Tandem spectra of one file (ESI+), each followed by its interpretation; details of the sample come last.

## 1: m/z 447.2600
m/z 55.0548(5) [C4H7+] 67.0547(5) [C5H7+] 69.0703(5) [C5H9+] 81.0702(12) [C6H9+] 83.0493(5) [C5H7O+] 83.0859(5) [C6H11+] 93.0700(8) [C7H9+] 95.0856(7) [C7H11+] 97.0648(4) 97.1013(15) [C7H13+] 99.0443(5) [C5H7O2+] 105.0700(5) [C8H9+] 107.0857(8) [C8H11+] 109.1012(4) [C8H13+] 111.0808(5) [C7H11O+] 119.0856(4) 121.1013(15) 123.0807(8) 123.1170(4) [C9H15+] 125.0962(21) 133.0649(100) [C9H9O+] 133.1010(5) 134.0682(4) 137.0456(5) 139.1119(17) [C9H15O+] 149.0966(5) [C10H13O+] 151.1118(4) [C10H15O+] 153.0911(4) [C9H13O2+] 189.1124(17) [C9H17O4+] 203.1280(15) [C10H19O4+] 227.1278(17) [C12H19O4+] 241.1437(20) [C13H21O4+] 245.1382(17) [C12H21O5+] 259.1537(16) [C13H23O5+] 411.2363(8) [C22H35O7+] 429.2496(13) [C22H37O8+].
Annotation?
Ion formula probably C22H39O9+. Observed at 4.2 min.

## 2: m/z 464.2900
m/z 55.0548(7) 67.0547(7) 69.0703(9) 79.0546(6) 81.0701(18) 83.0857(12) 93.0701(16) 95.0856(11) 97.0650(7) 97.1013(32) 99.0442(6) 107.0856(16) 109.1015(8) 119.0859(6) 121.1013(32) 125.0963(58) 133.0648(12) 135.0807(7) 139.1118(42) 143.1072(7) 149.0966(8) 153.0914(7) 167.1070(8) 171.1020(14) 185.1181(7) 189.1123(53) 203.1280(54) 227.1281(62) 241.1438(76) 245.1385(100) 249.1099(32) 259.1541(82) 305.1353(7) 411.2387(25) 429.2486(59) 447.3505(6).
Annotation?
Small ions: 171.1020 C9H15O3+, 149.0966 C10H13O+, 143.1072 C8H15O2+, 139.1118 C9H15O+, 135.0807 C9H11O+, 119.0859 C9H11+, 109.1015 C8H13+, 107.0856 C8H11+, 99.0442 C5H7O2+, 97.1013 C7H13+, 97.0650 C6H9O+, 95.0856 C7H11+, 93.0701 C7H9+, 83.0857 C6H11+, 81.0701 C6H9+, 79.0546 C6H7+, 69.0703 C5H9+, 67.0547 C5H7+, 55.0548 C4H7+. Formula: undetermined. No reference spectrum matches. Observed at 4.2 min.

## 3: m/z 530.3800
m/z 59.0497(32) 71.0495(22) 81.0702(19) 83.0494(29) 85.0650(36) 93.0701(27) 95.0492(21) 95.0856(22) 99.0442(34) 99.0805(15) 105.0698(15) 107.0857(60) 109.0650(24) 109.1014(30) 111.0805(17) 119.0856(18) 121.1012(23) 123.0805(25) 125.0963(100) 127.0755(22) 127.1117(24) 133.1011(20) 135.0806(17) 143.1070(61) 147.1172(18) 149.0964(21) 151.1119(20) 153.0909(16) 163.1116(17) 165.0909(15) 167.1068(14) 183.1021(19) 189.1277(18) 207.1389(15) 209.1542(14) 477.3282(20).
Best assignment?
Small ions: 151.1119 C10H15O+, 149.0964 C10H13O+, 147.1172 C11H15+, 143.1070 C8H15O2+, 135.0806 C9H11O+, 127.0755 C7H11O2+, 119.0856 C9H11+, 111.0805 C7H11O+, 109.1014 C8H13+, 109.0650 C7H9O+, 107.0857 C8H11+, 105.0698 C8H9+, 99.0805 C6H11O+, 99.0442 C5H7O2+, 95.0856 C7H11+, 95.0492 C6H7O+, 93.0701 C7H9+, 85.0650 C5H9O+, 83.0494 C5H7O+, 81.0702 C6H9+, 71.0495 C4H7O+, 59.0497 C3H7O+. Formula candidates: C27H52N3O7+ 0.49. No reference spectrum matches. Observed at 4.2 min.

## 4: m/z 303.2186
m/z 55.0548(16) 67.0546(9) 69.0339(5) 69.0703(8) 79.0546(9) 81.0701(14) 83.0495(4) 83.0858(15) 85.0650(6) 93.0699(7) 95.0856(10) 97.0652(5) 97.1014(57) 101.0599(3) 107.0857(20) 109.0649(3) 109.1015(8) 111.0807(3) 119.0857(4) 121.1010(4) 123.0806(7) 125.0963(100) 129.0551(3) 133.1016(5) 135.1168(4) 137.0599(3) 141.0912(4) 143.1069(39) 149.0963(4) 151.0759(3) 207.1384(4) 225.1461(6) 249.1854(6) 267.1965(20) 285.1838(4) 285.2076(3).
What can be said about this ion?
Small ions: 143.1069 C8H15O2+, 109.1015 C8H13+, 97.1014 C7H13+, 97.0652 C6H9O+, 95.0856 C7H11+, 93.0699 C7H9+, 85.0650 C5H9O+, 83.0858 C6H11+, 81.0701 C6H9+, 79.0546 C6H7+, 69.0703 C5H9+, 67.0546 C5H7+, 55.0548 C4H7+. Formula: undetermined. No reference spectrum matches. Observed at 4.2 min.

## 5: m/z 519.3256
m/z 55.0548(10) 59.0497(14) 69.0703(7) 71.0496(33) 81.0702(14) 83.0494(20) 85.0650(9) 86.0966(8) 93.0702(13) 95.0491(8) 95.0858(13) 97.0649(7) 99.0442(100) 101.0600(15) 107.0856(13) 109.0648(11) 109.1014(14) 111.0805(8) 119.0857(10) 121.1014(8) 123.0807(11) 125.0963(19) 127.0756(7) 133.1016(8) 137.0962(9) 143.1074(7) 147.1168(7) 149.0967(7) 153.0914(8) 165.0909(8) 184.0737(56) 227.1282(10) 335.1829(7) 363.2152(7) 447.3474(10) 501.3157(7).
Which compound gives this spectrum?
Formula candidates: C29H47N2O4S+ 0.86. Assuming C29H47N2O4S+: main product ions: 501.3157 C29H45N2O3S+, 447.3474 C28H47O4+, 227.1282 C12H19O4+, 165.0909 C10H13O2+, 153.0914 C9H13O2+, 149.0967 C10H13O+, 147.1168 C11H15+, 143.1074 C8H15O2+, 137.0962 C9H13O+, 127.0756 C7H11O2+, 119.0857 C9H11+, 111.0805 C7H11O+, 109.1014 C8H13+, 109.0648 C7H9O+, 107.0856 C8H11+, 101.0600 C5H9O2+, 99.0442 C5H7O2+, 97.0649 C6H9O+, 95.0858 C7H11+, 95.0491 C6H7O+, 93.0702 C7H9+, 86.0966 C5H12N+, 85.0650 C5H9O+, 83.0494 C5H7O+, 81.0702 C6H9+, 71.0496 C4H7O+, 69.0703 C5H9+, 59.0497 C3H7O+, 55.0548 C4H7+. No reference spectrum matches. Observed at 4.2 min.

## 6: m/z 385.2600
m/z 55.0548(40) [C4H7+] 59.0496(29) [C3H7O+] 67.0547(49) [C5H7+] 69.0704(26) [C5H9+] 71.0495(28) [C4H7O+] 79.0544(26) [C6H7+] 81.0702(100) [C6H9+] 83.0857(53) [C6H11+] 93.0701(54) [C7H9+] 95.0493(25) [C6H7O+] 95.0857(72) [C7H11+] 97.1015(64) [C7H13+] 99.0443(41) [C5H7O2+] 99.0807(28) [C6H11O+] 105.0701(25) [C8H9+] 107.0856(97) [C8H11+] 109.0650(28) [C7H9O+] 109.1013(49) [C8H13+] 111.0805(38) [C7H11O+] 119.0856(33) [C9H11+] 121.1014(36) 123.0804(33) 123.1169(88) [C9H15+] 125.0962(77) 133.1013(58) 135.1170(28) [C10H15+] 137.0963(24) [C9H13O+] 149.0964(32) [C10H13O+] 151.1120(29) [C10H15O+] 155.1069(27) [C9H15O2+] 163.1123(23) [C11H15O+] 167.1070(88) [C10H15O2+] 187.1329(42) [C10H19O3+] 189.1121(23) [C9H17O4+] 293.2121(57) [C18H29O3+] 385.2596(98) [C21H37O6+ precursor].
What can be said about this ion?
Ion formula probably C21H37O6+. (p = 0.81). Observed at 4.2 min.

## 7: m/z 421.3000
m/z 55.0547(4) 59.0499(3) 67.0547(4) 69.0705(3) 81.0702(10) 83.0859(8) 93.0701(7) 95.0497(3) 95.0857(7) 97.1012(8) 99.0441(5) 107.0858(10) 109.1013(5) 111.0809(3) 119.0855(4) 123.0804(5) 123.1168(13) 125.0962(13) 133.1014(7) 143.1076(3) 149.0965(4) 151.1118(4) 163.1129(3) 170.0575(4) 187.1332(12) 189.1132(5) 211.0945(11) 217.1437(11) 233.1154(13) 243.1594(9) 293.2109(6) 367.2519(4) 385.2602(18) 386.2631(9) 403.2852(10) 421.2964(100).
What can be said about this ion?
Neutral losses: H2O + NH3 to 386.2631. Small ions: 151.1118 C10H15O+, 149.0965 C10H13O+, 123.1168 C9H15+, 119.0855 C9H11+, 111.0809 C7H11O+, 109.1013 C8H13+, 107.0858 C8H11+, 99.0441 C5H7O2+, 97.1012 C7H13+, 95.0857 C7H11+, 95.0497 C6H7O+, 93.0701 C7H9+, 83.0859 C6H11+, 81.0702 C6H9+, 69.0705 C5H9+, 67.0547 C5H7+, 59.0499 C3H7O+, 55.0547 C4H7+. Formula: undetermined. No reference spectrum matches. Observed at 4.2 min.

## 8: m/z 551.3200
m/z 55.0548(15) [C4H7+] 69.0703(15) [C5H9+] 81.0702(16) [C6H9+] 83.0858(41) [C6H11+] 93.0700(15) [C7H9+] 95.0856(15) [C7H11+] 97.0649(16) [C6H9O+] 97.1014(36) [C7H13+] 99.0443(28) [C5H7O2+] 107.0857(30) [C8H11+] 111.0806(28) [C7H11O+] 123.0419(35) 123.0805(14) 125.0961(54) 135.0808(13) [C9H11O+] 143.0703(25) [C7H11O3+] 153.0912(14) [C9H13O2+] 165.0903(14) [C10H13O2+] 175.0976(20) 184.0739(17) [C9H12O4+•] 189.1124(34) [C9H17O4+] 191.1047(14) 193.1211(14) 213.1120(22) [C11H17O4+] 225.1105(18) 227.1279(39) [C12H19O4+] 231.1228(16) [C11H19O5+] 245.1380(26) [C12H21O5+] 251.1252(60) 290.2116(37) 291.1573(15) 309.1669(18) 335.1831(100) 349.2004(13) [C20H29O5+] 355.2117(16) [C19H31O6+] 551.3146(49).
Identity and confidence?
Likely formula C30H48O10 ([M+H-H2O]+, ion C30H47O9+). A better scan would help confirm this. (p = 0.73). Observed at 4.2 min.

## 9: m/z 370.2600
m/z 67.0546(39) [C5H7+] 81.0702(85) [C6H9+] 93.0701(61) [C7H9+] 95.0856(85) [C7H11+] 99.0441(59) [C5H7O2+] 101.0600(36) [C5H9O2+] 105.0703(35) [C8H9+] 107.0857(100) [C8H11+] 109.1015(71) [C8H13+] 111.0806(58) [C7H11O+] 119.0856(39) [C9H11+] 121.1014(64) 123.0808(47) 125.0963(91) 131.0856(38) [C10H11+] 133.1014(60) 135.0808(51) [C9H11O+] 135.1167(38) [C10H15+] 139.0754(57) [C8H11O2+] 139.1119(37) [C9H15O+] 145.1016(37) [C11H13+] 147.1172(43) [C11H15+] 149.0966(43) [C10H13O+] 151.1118(34) [C10H15O+] 153.0913(47) [C9H13O2+] 161.1327(39) [C12H17+] 167.1069(96) [C10H15O2+] 173.1325(74) [C13H17+] 181.1225(39) [C11H17O2+] 191.1433(52) [C13H19O+] 195.1019(87) [C11H15O3+] 209.1539(87) [C13H21O2+] 299.2005(40) [C20H27O2+] 317.2112(91) [C20H29O3+] 335.2215(96) [C20H31O4+] 353.2336(38) [C20H33O5+].
Which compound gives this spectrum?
Ion formula probably C20H36NO5+. (p = 0.70). Observed at 4.2 min.

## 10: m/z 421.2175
m/z 67.0547(4) [C5H7+] 71.0495(4) 81.0701(9) [C6H9+] 85.0650(4) 93.0700(7) [C7H9+] 95.0496(5) [C6H7O+] 95.0857(10) [C7H11+] 97.1013(4) [C7H13+] 99.0441(5) [C5H7O2+] 99.0806(5) [C6H11O+] 105.0700(5) [C8H9+] 107.0857(8) [C8H11+] 109.0651(6) [C7H9O+] 109.1014(7) [C8H13+] 111.0805(5) [C7H11O+] 119.0858(4) [C9H11+] 121.1015(4) 123.0417(6) [C5H8NaO2+] 123.0804(5) 123.1170(6) [C9H15+] 125.0961(11) 133.1011(6) 141.0913(4) 147.1171(4) [C11H15+] 149.0966(5) [C10H13O+] 151.1118(6) [C10H15O+] 155.1067(4) 211.0944(66) [C9H16NaO4+] 233.1152(100) [C12H18NaO3+] 234.1186(4) 293.2106(7) [C18H29O3+] 294.2146(4) 367.2493(4) 385.2651(7) 403.2846(5) 421.2201(87) [C21H34NaO7+ precursor].
Which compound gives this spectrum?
Ion formula probably C21H34NaO7+. Another ion of the same compound would help confirm this. (p = 0.52). Observed at 4.3 min.

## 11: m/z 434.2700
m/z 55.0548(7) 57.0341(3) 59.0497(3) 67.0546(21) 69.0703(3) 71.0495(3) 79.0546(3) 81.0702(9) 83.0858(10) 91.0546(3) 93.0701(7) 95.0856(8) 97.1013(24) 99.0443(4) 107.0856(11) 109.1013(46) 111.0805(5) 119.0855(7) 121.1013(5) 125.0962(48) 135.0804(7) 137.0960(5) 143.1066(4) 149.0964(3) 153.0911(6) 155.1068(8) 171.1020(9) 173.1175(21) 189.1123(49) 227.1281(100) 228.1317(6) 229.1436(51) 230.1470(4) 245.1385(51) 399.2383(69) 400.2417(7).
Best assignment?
Small ions: 173.1175 C9H17O3+, 171.1020 C9H15O3+, 155.1068 C9H15O2+, 119.0855 C9H11+, 111.0805 C7H11O+, 109.1013 C8H13+, 107.0856 C8H11+, 97.1013 C7H13+, 95.0856 C7H11+, 93.0701 C7H9+, 83.0858 C6H11+, 81.0702 C6H9+, 67.0546 C5H7+, 55.0548 C4H7+. Formula: undetermined. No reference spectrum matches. Observed at 4.3 min.

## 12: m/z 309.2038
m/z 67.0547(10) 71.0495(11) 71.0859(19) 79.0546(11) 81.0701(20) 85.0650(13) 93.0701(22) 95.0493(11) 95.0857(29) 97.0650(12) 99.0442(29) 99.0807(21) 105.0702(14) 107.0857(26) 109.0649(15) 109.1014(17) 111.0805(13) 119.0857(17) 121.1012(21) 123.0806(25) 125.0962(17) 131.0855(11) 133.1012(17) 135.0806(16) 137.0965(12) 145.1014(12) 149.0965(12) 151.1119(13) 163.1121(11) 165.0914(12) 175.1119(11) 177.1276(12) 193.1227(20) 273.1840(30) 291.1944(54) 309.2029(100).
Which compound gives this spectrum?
Neutral losses: H2O to 291.1944, 2 H2O to 273.1840. Small ions: 111.0805 C7H11O+, 109.1014 C8H13+, 109.0649 C7H9O+, 107.0857 C8H11+, 105.0702 C8H9+, 99.0807 C6H11O+, 99.0442 C5H7O2+, 97.0650 C6H9O+, 95.0857 C7H11+, 95.0493 C6H7O+, 93.0701 C7H9+, 85.0650 C5H9O+, 81.0701 C6H9+, 79.0546 C6H7+, 71.0859 C5H11+, 71.0495 C4H7O+, 67.0547 C5H7+. Formula candidates: C16H30NaO4+ 0.28. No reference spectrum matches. Observed at 4.3 min.

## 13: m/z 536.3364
m/z 55.0549(2) 60.0814(3) 81.0701(3) 83.0859(3) 86.0966(15) [C5H12N+] 93.0700(3) 95.0856(2) 97.0650(2) 97.1014(4) [C7H13+] 99.0442(2) 104.1072(60) [C5H14NO+] 107.0857(4) [C8H11+] 109.0647(2) 109.1013(3) 121.1013(3) 124.9998(5) [C2H6O4P+] 125.0964(10) 143.1069(3) 149.0962(2) 184.0736(100) [C5H15NO4P+] 185.0769(2) 189.1124(5) [C9H17O4+] 191.1050(2) 193.1211(2) 217.1434(3) 227.1278(5) [C12H19O4+] 245.1380(5) [C12H21O5+] 249.1471(2) 309.1667(3) 335.1830(3) 387.2368(3) 393.2278(3) 419.2405(3) 500.3146(4) 518.3250(13) [C26H49NO7P+] 536.3295(8) [C26H51NO8P+ precursor].
Which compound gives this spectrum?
Tentatively the lipid LPC 18:2;O (C26H50NO8P, [M+H]+). (p = 0.80). Observed at 4.3 min.

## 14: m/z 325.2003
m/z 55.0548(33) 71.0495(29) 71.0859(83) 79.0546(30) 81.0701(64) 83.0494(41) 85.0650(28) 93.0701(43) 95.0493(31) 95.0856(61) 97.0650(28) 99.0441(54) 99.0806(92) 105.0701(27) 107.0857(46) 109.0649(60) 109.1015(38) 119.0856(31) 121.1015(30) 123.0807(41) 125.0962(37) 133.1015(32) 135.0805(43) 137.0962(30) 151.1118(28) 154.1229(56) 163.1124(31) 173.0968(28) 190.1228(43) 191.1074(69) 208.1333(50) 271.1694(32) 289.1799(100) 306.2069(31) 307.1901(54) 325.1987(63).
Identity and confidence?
Neutral losses: H2O to 307.1901, 2 H2O to 289.1799, 3 H2O to 271.1694. Small ions: 163.1124 C11H15O+, 154.1229 C9H16NO+, 151.1118 C10H15O+, 137.0962 C9H13O+, 135.0805 C9H11O+, 119.0856 C9H11+, 109.1015 C8H13+, 109.0649 C7H9O+, 107.0857 C8H11+, 105.0701 C8H9+, 99.0806 C6H11O+, 99.0441 C5H7O2+, 97.0650 C6H9O+, 95.0856 C7H11+, 95.0493 C6H7O+, 93.0701 C7H9+, 85.0650 C5H9O+, 83.0494 C5H7O+, 81.0701 C6H9+, 79.0546 C6H7+, 71.0859 C5H11+, 71.0495 C4H7O+, 55.0548 C4H7+. Formula: undetermined. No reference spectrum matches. Observed at 4.3 min.

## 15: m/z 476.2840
m/z 55.0548(10) [C4H7+] 59.0496(15) [C3H7O+] 67.0547(14) [C5H7+] 71.0496(15) [C4H7O+] 81.0701(21) [C6H9+] 83.0495(13) [C5H7O+] 85.0650(12) [C5H9O+] 91.0545(13) [C7H7+] 93.0701(24) [C7H9+] 95.0492(11) [C6H7O+] 95.0857(15) [C7H11+] 97.0651(11) [C6H9O+] 97.1013(27) [C7H13+] 99.0442(33) [C5H7O2+] 101.0597(13) [C5H9O2+] 105.0702(13) [C8H9+] 107.0857(37) [C8H11+] 109.0649(13) [C7H9O+] 109.1013(43) [C8H13+] 111.0804(11) [C7H11O+] 123.0807(13) 125.0963(57) 133.1014(72) 151.1120(48) [C10H15O+] 163.1125(10) [C11H15O+] 169.1226(18) [C10H17O2+] 171.1019(10) [C9H15O3+] 183.1017(14) [C10H15O3+] 189.1124(36) [C9H17O4+] 215.1279(11) [C11H19O4+] 227.1281(78) [C12H19O4+] 245.1387(58) [C12H21O5+] 253.1436(100) [C14H21O4+] 271.1539(64) [C14H23O5+] 423.2381(24) [C23H35O7+] 441.2485(54) [C23H37O8+].
Best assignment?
Ion formula probably C23H42NO9+. A better scan would help confirm this. (p = 0.75). Observed at 4.3 min.

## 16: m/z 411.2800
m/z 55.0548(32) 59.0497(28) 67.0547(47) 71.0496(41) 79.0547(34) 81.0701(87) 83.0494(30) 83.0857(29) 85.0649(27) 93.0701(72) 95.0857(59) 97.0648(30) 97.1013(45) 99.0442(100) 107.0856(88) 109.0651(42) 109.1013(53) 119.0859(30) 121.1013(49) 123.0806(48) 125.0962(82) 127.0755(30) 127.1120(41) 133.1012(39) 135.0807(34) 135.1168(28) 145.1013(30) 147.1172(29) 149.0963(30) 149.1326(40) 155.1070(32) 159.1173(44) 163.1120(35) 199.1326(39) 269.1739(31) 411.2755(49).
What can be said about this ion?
Small ions: 163.1120 C11H15O+, 159.1173 C12H15+, 155.1070 C9H15O2+, 149.1326 C11H17+, 149.0963 C10H13O+, 147.1172 C11H15+, 145.1013 C11H13+, 135.1168 C10H15+, 135.0807 C9H11O+, 127.1120 C8H15O+, 127.0755 C7H11O2+, 119.0859 C9H11+, 109.1013 C8H13+, 109.0651 C7H9O+, 107.0856 C8H11+, 99.0442 C5H7O2+, 97.1013 C7H13+, 97.0648 C6H9O+, 95.0857 C7H11+, 93.0701 C7H9+, 85.0649 C5H9O+, 83.0857 C6H11+, 83.0494 C5H7O+, 81.0701 C6H9+, 79.0547 C6H7+, 71.0496 C4H7O+, 67.0547 C5H7+, 59.0497 C3H7O+, 55.0548 C4H7+. Formula: undetermined. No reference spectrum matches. Observed at 4.3 min.

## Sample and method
Organism or sample type: Homo sapiens
Acquired on: Q Exactive
Study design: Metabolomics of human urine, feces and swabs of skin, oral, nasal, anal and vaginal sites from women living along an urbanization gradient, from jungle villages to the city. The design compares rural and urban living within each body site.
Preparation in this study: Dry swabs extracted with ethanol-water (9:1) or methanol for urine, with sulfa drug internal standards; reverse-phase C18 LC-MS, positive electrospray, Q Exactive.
Method: C18 positive ESI, Q Exactive
Extract: ethanol-water (9:1)
Clinical group: healthy
Material: vagina
Dataset: Amerindians UrbanizationGradient
Tags: feces, urine, skin, urban
